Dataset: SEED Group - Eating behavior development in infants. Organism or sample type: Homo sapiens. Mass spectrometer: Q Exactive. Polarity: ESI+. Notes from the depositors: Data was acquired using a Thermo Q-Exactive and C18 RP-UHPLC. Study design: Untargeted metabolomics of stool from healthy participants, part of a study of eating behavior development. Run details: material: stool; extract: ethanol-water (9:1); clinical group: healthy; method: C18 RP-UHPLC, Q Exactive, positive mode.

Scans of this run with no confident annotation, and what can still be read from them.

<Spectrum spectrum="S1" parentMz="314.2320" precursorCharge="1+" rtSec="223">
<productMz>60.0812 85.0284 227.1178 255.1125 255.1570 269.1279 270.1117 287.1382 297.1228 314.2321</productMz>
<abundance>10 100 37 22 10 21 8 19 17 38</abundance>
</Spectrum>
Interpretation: Composition C17H32NO4+; not identified further.

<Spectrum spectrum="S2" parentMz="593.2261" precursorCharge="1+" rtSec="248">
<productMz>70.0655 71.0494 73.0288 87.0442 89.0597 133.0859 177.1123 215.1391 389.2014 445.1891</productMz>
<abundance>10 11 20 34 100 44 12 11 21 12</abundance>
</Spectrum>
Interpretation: By mass alone: 89.0597 C4H9O2+, 87.0442 C4H7O2+, 73.0288 C3H5O2+, 71.0494 C4H7O+, 70.0655 C4H8N+. Possible markers: 89.0597 (polyethylene glycol unit).

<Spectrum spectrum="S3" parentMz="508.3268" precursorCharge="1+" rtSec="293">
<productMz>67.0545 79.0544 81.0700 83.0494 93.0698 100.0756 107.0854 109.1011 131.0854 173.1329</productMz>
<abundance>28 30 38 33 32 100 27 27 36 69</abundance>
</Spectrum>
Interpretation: Tentative composition C28H46NO7+.
Possible structures (probability): Borrelidin J, CC(CC(C)CC(C)C(O)C(C#N)=CC=CCC(O)C1CCCC1C(=O)O)CC(C)C(O)CC(=O)O as [M+H]+, p=0.08; CC(CCC(=O)O)C1CCC2C3C(=O)CC4CC(OC(=O)CCC(=O)O)CCC4(C)C3CCC12C as [M+NH4]+, p=0.06; Hemibrevetoxin B, C=CC=CCCC1OC2CCC3(C)OC4C(O)CC(CC(=C)C=O)OC4CC3OC2CCC1(C)O as [M+NH4]+, p=0.05; something else, p=0.81
Fragment ions: m/z 67.0545 C5H7+; m/z 79.0544 C6H7+; m/z 81.0700 C6H9+; m/z 83.0494 C5H7O+; m/z 93.0698 C7H9+; m/z 100.0756 C5H10NO+; m/z 107.0854 C8H11+; m/z 109.1011 C8H13+; m/z 131.0854 C10H11+; m/z 173.1329 C13H17+

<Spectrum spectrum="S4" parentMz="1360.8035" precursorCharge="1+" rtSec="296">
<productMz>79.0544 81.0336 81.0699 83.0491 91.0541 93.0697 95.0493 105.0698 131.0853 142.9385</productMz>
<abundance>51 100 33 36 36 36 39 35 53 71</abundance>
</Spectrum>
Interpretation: By mass alone: 131.0853 C10H11+, 105.0698 C8H9+, 95.0493 C6H7O+, 93.0697 C7H9+, 91.0541 C7H7+, 83.0491 C5H7O+, 81.0699 C6H9+, 81.0336 C5H5O+, 79.0544 C6H7+. Possible markers: 91.0541 (benzyl or tropylium).

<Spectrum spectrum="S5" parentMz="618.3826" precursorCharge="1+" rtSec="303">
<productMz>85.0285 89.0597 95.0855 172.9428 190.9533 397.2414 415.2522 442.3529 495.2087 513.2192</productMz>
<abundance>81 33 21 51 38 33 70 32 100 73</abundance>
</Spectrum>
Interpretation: Tentative composition C31H56NO11+. This scan alone may not settle the call.
Fragment ions: m/z 85.0285 C4H5O2+; m/z 89.0597 C4H9O2+; m/z 95.0855 C7H11+; m/z 415.2522 C18H39O10+; m/z 442.3529 C25H48NO5+ loss of C6H8O6

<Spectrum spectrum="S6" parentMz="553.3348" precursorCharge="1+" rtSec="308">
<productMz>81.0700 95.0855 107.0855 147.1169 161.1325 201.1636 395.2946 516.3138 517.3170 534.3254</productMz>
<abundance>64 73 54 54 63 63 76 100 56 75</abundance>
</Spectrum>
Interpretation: Composition C33H46NO6+; not identified further. The selected precursor is its M+1 isotope peak.

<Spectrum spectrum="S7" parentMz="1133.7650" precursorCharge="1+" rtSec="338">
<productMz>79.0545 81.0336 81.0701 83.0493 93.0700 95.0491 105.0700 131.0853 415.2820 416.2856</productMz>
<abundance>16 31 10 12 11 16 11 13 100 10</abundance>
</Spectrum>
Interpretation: By mass alone: 131.0853 C10H11+, 105.0700 C8H9+, 95.0491 C6H7O+, 93.0700 C7H9+, 83.0493 C5H7O+, 81.0701 C6H9+, 81.0336 C5H5O+, 79.0545 C6H7+.

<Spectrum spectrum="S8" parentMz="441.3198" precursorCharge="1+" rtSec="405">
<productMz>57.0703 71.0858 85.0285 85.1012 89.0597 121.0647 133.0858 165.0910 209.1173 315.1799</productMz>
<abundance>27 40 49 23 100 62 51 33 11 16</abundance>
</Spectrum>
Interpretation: [M+H]+ of C25H44O6; a weak lead is CCCCCCCCCc1ccc(OCCOCCOCCOCCOCCO)cc1 or something close to it.
Possible structures for C25H44O6 [M+H]+ (probability): CCCCCCCCCc1ccc(OCCOCCOCCOCCOCCO)cc1, p=0.28; CCCCCCC(C)(C)c1ccc(OCCOCCOCCOCCOCCO)cc1, p=0.14; something else, p=0.58
Fragment ions: m/z 57.0703 C4H9+; m/z 71.0858 C5H11+; m/z 85.0285 C4H5O2+; m/z 85.1012 C6H13+; m/z 121.0647 C8H9O+; m/z 165.0910 C10H13O2+; m/z 209.1173 C12H17O3+; m/z 315.1799 C16H27O6+ loss of C9H18

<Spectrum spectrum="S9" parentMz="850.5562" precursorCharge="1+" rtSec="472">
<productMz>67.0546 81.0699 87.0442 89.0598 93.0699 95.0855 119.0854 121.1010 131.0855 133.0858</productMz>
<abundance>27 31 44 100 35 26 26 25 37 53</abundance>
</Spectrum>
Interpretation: By mass alone: 131.0855 C10H11+, 121.1010 C9H13+, 119.0854 C9H11+, 95.0855 C7H11+, 93.0699 C7H9+, 89.0598 C4H9O2+, 87.0442 C4H7O2+, 81.0699 C6H9+, 67.0546 C5H7+. Possible markers: 89.0598 (polyethylene glycol unit).
